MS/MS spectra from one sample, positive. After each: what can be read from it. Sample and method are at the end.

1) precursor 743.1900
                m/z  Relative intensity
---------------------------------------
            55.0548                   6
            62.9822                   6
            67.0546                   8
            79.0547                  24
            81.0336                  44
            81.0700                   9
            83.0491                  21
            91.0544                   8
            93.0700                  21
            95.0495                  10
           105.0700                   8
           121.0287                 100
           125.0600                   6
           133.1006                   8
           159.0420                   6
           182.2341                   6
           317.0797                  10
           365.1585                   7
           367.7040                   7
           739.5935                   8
Fragments with one fitting formula: 133.1006 C10H13+, 105.0700 C8H9+, 93.0700 C7H9+, 91.0544 C7H7+, 81.0700 C6H9+, 79.0547 C6H7+, 67.0546 C5H7+, 55.0548 C4H7+. Formula candidates: C46H31O10+ (score 0.13, explains 82%). RT 10.0 min.

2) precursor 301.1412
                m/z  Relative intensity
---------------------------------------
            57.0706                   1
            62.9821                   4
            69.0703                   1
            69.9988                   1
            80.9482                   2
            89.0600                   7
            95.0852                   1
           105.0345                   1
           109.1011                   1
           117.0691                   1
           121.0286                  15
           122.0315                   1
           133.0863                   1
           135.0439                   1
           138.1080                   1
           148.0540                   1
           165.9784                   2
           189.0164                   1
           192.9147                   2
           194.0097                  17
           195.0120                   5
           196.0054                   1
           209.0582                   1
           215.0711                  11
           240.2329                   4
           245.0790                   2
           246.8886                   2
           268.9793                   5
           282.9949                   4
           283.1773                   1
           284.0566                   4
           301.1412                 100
Ion C16H22NaO4+, likely [M+Na]+ of C16H22O4; structure open. RT 10.0 min.

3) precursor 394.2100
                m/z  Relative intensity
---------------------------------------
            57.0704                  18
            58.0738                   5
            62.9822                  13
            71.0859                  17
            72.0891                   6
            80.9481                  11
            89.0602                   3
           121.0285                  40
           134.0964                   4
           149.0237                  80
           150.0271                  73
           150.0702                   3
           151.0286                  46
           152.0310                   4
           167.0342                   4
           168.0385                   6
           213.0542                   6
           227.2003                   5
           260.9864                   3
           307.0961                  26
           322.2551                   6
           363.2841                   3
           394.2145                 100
Fragments with one fitting formula: 71.0859 C5H11+, 57.0704 C4H9+. RT 10.0 min.

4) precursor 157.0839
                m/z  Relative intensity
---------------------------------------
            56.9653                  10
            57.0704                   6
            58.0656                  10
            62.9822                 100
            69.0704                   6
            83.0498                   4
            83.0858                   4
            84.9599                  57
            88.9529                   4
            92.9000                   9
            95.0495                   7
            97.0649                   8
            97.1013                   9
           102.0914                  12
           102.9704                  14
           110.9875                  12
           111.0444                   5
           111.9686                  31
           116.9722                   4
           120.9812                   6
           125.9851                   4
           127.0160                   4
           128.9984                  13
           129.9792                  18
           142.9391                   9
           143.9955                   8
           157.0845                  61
Fragments with one fitting formula: 57.0704 C4H9+. RT 10.0 min.

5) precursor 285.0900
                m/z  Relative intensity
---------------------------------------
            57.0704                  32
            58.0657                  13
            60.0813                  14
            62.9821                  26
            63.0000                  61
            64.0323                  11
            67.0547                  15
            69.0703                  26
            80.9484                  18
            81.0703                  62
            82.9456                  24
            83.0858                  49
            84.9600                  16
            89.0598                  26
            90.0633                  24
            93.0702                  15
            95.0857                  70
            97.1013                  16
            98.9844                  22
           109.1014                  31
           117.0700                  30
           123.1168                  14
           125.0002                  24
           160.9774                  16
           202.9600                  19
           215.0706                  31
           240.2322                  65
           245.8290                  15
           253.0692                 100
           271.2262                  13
Fragments with one fitting formula: 123.1168 C9H15+, 117.0700 C9H9+, 109.1014 C8H13+, 97.1013 C7H13+, 95.0857 C7H11+, 93.0702 C7H9+, 89.0598 C4H9O2+, 83.0858 C6H11+, 81.0703 C6H9+, 69.0703 C5H9+, 67.0547 C5H7+, 60.0813 C3H10N+, 58.0657 C3H8N+, 57.0704 C4H9+. Commonly read as 89.0598 (polyethylene glycol unit), though other structures fit. RT 10.1 min.

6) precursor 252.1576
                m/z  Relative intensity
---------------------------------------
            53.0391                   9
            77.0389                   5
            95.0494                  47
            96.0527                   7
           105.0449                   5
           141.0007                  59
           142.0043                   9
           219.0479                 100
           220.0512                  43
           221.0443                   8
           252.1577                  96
Fragments with one fitting formula: 53.0391 C4H5+. RT 10.1 min.

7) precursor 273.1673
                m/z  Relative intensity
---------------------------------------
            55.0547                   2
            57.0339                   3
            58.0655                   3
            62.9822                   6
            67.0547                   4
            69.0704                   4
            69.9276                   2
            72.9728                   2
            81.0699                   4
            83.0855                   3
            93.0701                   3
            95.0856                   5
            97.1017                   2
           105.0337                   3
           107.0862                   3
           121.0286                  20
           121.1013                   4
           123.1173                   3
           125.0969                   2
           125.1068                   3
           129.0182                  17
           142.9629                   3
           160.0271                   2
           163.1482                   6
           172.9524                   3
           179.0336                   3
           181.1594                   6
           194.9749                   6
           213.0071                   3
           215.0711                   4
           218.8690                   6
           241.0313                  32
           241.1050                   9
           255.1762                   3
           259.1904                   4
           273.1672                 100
Fragments with one fitting formula: 163.1482 C12H19+, 125.1068 C7H13N2+, 123.1173 C9H15+, 121.1013 C9H13+, 107.0862 C8H11+, 97.1017 C7H13+, 95.0856 C7H11+, 93.0701 C7H9+, 83.0855 C6H11+, 81.0699 C6H9+, 69.0704 C5H9+, 67.0547 C5H7+, 58.0655 C3H8N+, 57.0339 C3H5O+, 55.0547 C4H7+. RT 10.1 min.

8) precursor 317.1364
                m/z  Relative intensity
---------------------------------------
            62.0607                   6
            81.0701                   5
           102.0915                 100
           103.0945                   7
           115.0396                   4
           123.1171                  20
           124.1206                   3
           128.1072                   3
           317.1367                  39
Fragments with one fitting formula: 123.1171 C9H15+, 62.0607 C2H8NO+. RT 10.2 min.

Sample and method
Acquired on: Q Exactive
Sample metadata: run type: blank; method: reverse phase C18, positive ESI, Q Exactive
Study: ABX 3D Mouse Plates 1-16
Keywords: 3DMouse
